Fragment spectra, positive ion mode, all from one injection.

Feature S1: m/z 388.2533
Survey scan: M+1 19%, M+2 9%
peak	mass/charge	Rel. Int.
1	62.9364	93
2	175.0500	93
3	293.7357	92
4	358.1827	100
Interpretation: Tentative composition C16H38NO9+. A better scan would help confirm this. Some main peaks are unassigned, so the spectrum may be mixed. Retention time: 10.6 min. CE 50.

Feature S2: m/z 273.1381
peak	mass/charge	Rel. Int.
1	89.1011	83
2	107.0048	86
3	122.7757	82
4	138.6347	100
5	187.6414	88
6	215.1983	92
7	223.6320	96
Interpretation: The ion is C19H17N2+. A better scan would help confirm this. Some main peaks are unassigned, so the spectrum may be mixed. The spectrum may be mixed. Retention time: 10.6 min. CE 50.

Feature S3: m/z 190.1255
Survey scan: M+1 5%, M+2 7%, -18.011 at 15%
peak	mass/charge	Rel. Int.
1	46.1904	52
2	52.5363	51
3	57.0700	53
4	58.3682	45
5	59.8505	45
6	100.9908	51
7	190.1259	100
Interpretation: The ion is C9H20NOS+. A better scan would help confirm this. Some main peaks are unassigned, so the spectrum may be mixed. Retention time: 10.6 min. CE 50.

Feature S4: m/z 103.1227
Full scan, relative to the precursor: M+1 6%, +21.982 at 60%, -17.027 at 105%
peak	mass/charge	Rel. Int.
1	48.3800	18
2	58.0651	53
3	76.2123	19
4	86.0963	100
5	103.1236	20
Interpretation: Precursor loses NH3 to 86.0963, C2H7N to 58.0651. Assigned ions: 86.0963 C5H12N+, 58.0651 C3H8N+. C5H15N2+; most likely C5H14N2 as [M+H]+. No structure assigned. Class: Organonitrogen compounds. Retention time: 10.6 min. CE 50.
Chance of each structure for C5H14N2 [M+H]+: Dimethylaminopropylamine, CN(C)CCCN: 0.33 | N'-ethylpropane-1,3-diamine, CCNCCCN: 0.04 | not listed: 0.63

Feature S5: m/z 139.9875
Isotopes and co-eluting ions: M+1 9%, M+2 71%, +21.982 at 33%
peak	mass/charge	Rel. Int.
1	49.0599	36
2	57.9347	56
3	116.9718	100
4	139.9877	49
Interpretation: Likely inorganic or metal-containing ion. A better scan would help confirm this. Retention time: 10.6 min. CE 50.

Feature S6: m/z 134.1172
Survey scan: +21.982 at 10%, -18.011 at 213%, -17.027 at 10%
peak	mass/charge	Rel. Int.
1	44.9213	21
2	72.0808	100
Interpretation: C6H16NO2+; most likely C6H15NO2 as [M+H]+. No structure assigned. A better scan would help confirm this. Retention time: 10.7 min. CE 50.
Chance of each structure for C6H15NO2 [M+H]+: 2-(2-(Dimethylamino)ethoxy)ethanol, CN(C)CCOCCO: 0.14 | not listed: 0.86

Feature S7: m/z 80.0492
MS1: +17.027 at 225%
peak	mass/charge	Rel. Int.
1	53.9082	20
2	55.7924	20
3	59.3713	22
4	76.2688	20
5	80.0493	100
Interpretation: The ion is C5H6N+. May be an in-source fragment. Retention time: 10.7 min. CE 50.

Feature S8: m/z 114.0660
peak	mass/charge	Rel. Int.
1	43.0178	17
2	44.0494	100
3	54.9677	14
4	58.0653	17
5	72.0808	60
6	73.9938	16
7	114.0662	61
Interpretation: Formula: undetermined. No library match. The spectrum may be mixed. Retention time: 10.7 min. CE 50.

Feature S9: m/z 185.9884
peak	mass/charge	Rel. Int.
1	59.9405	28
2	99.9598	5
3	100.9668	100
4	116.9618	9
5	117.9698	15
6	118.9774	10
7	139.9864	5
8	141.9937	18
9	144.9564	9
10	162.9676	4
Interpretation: Likely inorganic or metal-containing ion. The spectrum may be mixed. Retention time: 10.7 min. CE 50.

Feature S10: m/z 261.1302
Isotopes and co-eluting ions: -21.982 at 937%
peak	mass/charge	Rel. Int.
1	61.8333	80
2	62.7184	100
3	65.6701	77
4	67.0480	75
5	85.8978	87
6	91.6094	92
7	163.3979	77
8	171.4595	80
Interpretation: Tentative composition C10H22NaO6+. Another ion of the same compound would help confirm this. Some main peaks are unassigned, so the spectrum may be mixed. Retention time: 10.8 min. CE 50.

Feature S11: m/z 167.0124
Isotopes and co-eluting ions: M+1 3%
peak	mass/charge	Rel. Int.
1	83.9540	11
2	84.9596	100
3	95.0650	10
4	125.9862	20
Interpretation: Likely inorganic or metal-containing ion. Retention time: 10.8 min. CE 50.

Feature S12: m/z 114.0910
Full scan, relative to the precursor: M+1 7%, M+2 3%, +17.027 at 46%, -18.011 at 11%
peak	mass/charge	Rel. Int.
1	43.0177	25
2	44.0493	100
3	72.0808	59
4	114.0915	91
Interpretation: Precursor loses C2H2O to 72.0808. Assigned ions: 72.0808 C4H10N+, 44.0493 C2H6N+, 43.0177 C2H3O+. Tentative composition C6H12NO+. Retention time: 10.9 min. CE 50.

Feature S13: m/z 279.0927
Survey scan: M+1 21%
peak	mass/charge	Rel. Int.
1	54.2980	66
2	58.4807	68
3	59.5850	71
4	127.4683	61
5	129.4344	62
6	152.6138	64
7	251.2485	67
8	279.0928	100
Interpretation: Tentative composition C18H16OP+. A better scan would help confirm this. Some main peaks are unassigned, so the spectrum may be mixed. Retention time: 10.9 min. CE 50.

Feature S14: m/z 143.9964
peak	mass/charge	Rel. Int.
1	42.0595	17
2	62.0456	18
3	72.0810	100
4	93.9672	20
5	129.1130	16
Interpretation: Formula: undetermined. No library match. The spectrum may be mixed. Retention time: 10.9 min. CE 50.

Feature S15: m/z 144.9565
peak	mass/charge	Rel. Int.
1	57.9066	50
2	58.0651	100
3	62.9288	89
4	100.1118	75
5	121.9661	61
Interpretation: Likely inorganic or metal-containing ion. Retention time: 11.0 min. CE 50.

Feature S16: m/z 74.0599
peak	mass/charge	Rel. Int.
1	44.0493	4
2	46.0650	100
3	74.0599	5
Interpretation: Precursor loses CO to 46.0650. C3H8NO+; most likely C3H7NO as [M+H]+. No structure assigned. Class: Carboxylic acids and derivatives. The spectrum may be mixed. Retention time: 11.0 min. CE 50.
Chance of each structure for C3H7NO [M+H]+: Dimethylformamide, CN(C)C=O: 0.49 | N-Methylacetamide, CNC(C)=O: 0.03 | not listed: 0.48

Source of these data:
MS platform: Thermo Orbitrap Exploris 240
This injection: run type: blank
Title: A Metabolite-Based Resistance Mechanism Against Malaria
